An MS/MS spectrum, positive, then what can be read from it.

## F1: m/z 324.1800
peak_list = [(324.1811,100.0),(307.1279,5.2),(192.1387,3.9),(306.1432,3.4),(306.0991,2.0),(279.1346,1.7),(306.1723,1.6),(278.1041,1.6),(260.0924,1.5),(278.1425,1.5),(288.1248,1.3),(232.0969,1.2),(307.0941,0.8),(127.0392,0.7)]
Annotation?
Best ion formula, uncertain: C17H26NO5+. This ion alone may not settle the call. tR 2.3 min.

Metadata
Source given for the study: environmental samples
MS platform: Q Exactive
Study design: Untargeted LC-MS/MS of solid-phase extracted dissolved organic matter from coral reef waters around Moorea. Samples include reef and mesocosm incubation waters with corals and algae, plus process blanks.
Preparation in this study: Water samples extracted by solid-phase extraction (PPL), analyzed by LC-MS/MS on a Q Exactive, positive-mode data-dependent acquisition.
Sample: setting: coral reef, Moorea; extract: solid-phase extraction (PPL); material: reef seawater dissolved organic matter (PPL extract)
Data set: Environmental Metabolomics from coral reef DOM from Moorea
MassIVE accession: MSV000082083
